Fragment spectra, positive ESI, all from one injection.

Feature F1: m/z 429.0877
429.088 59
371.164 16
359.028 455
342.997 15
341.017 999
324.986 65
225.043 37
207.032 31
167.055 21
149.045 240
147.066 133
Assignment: Reads as siloxane background ion. Estimated probability 0.95. RT 1032 s.

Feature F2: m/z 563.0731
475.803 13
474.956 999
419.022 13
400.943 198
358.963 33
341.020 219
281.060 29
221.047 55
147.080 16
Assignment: Reads as inorganic or metal-containing ion. Estimated probability 0.65. RT 1042 s.

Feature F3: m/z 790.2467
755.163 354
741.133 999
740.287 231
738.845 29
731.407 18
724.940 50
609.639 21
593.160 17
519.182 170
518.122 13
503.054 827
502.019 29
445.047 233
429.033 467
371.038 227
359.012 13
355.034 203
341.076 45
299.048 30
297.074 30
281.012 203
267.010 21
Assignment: Reads as siloxane background ion. A better scan would help confirm this. Estimated probability 0.93. RT 1027 s.

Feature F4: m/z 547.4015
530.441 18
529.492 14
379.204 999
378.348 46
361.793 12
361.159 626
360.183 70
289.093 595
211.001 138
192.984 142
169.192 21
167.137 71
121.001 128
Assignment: Ion formula probably C30H59O6S+. A better scan would help confirm this. Much of the strong signal is not assigned to this ion. RT 1014 s.

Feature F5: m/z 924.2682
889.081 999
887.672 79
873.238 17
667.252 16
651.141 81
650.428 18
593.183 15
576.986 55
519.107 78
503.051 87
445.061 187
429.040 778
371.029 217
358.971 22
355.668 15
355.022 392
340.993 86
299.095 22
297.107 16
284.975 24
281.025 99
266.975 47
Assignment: Reads as siloxane background ion. A better scan would help confirm this. Estimated probability 0.93. RT 1058 s.

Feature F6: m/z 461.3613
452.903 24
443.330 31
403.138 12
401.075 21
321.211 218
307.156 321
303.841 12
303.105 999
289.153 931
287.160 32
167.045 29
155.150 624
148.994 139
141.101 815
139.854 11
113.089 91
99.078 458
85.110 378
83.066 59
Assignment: Ion formula probably C29H49O4+. A better scan would help confirm this. Much of the strong signal is not assigned to this ion. RT 1016 s.

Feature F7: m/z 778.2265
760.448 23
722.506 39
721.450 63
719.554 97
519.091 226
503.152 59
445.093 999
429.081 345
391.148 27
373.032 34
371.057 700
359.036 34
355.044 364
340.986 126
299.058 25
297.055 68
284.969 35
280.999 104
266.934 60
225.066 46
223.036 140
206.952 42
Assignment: Reads as siloxane background ion. A better scan would help confirm this. Estimated probability 0.93. RT 1037 s.

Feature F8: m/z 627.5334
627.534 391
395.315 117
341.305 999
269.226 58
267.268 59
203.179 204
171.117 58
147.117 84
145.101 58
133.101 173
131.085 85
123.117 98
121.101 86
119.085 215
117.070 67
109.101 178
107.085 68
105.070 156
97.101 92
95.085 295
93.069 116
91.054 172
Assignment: Ion formula probably C41H71O4+. RT 1027 s.
Fragment ions: 91.054 = C7H7+ | 93.069 = C7H9+ | 95.085 = C7H11+ | 97.101 = C7H13+ | 105.070 = C8H9+ | 107.085 = C8H11+ | 109.101 = C8H13+ | 117.070 = C9H9+ | 119.085 = C9H11+ | 121.101 = C9H13+ | 123.117 = C9H15+ | 131.085 = C10H11+ | 133.101 = C10H13+ | 145.101 = C11H13+ | 147.117 = C11H15+ | 171.117 = C13H15+ | 203.179 = C15H23+ | 267.268 = C18H35O+ | 269.226 = C20H29+ | 341.305 = C21H41O3+ | 395.315 = C24H43O4+ | 627.534 = C41H71O4+ precursor

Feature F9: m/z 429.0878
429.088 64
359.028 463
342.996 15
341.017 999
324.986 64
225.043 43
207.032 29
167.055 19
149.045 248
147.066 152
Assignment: Reads as siloxane background ion. Estimated probability 0.95. RT 1054 s.

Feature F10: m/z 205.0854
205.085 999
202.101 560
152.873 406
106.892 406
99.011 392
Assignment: Ion formula C12H13O3+; adduct and structure open. A better scan would help confirm this. RT 1022 s.

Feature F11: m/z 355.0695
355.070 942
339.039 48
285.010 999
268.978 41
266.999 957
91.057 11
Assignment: Reads as siloxane background ion. Estimated probability 0.95. RT 1052 s.

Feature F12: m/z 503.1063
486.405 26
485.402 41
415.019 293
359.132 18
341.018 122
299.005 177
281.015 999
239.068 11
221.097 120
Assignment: Reads as siloxane background ion. A better scan would help confirm this. Estimated probability 0.93. RT 1032 s.

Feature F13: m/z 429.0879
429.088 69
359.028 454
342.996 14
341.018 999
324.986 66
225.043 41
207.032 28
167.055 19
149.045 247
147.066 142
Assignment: Reads as siloxane background ion. Estimated probability 0.95. RT 982 s.

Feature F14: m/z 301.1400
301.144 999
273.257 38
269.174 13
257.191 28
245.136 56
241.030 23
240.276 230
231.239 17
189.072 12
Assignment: Ion formula C16H22NaO4+; adduct and structure open. Another ion of the same compound would help confirm this. RT 1014 s.

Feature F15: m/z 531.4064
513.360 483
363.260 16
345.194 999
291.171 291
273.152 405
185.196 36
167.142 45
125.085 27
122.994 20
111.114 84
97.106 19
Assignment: Ion formula probably C30H59O5S+. A better scan would help confirm this. Much of the strong signal is not assigned to this ion. RT 1001 s.

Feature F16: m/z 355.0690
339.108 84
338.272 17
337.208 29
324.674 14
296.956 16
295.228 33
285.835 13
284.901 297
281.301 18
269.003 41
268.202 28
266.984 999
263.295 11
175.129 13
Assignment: Reads as siloxane background ion. A better scan would help confirm this. Estimated probability 0.93. RT 999 s.

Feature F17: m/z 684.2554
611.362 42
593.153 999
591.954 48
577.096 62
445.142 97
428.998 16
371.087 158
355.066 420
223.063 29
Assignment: Ion formula probably C24H46NO21+. A better scan would help confirm this. Much of the strong signal is not assigned to this ion. RT 994 s.

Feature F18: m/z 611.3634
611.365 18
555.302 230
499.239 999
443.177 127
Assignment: Ion formula probably C40H52O3P+. Class: Benzene and substituted derivatives. Estimated probability 0.66. RT 993 s.
Fragment ions: 443.177 = C28H28O3P+ (loss of C12H24) | 499.239 = C32H36O3P+ (loss of C8H16) | 555.302 = C36H44O3P+ (loss of C4H8) | 611.365 = C40H52O3P+ precursor
Candidates for C40H51O3P [M+H]+, with the chance of each: CC(C)(C)c1ccc(OP(Oc2ccc(-c3ccccc3)cc2)Oc2ccc(C(C)(C)C)cc2C(C)(C)C)c(C(C)(C)C)c1 (in silico), p=0.10 | something else, p=0.90

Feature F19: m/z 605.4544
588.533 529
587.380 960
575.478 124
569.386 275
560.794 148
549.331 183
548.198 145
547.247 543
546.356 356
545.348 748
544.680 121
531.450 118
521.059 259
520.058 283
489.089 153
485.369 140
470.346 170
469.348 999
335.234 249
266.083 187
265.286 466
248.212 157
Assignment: Ion formula probably C40H61O4+. A better scan would help confirm this. RT 1021 s.

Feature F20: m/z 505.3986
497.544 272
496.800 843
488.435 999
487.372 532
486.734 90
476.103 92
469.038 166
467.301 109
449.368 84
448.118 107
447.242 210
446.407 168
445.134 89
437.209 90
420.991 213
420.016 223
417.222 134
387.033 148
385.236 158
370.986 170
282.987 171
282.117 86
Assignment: Ion formula probably C30H53N2O4+. A better scan would help confirm this. Much of the strong signal is not assigned to this ion. RT 1019 s.

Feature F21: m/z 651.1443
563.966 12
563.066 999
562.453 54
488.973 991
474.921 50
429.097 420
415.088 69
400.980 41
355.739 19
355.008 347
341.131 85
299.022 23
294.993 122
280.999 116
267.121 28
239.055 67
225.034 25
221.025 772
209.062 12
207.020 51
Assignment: Reads as siloxane background ion. A better scan would help confirm this. Estimated probability 0.93. RT 1044 s.

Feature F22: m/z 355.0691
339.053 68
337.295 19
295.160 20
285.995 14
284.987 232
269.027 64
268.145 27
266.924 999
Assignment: Reads as siloxane background ion. A better scan would help confirm this. Estimated probability 0.93. RT 1031 s.

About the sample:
Acquired on: LTQ Velos ETD
Run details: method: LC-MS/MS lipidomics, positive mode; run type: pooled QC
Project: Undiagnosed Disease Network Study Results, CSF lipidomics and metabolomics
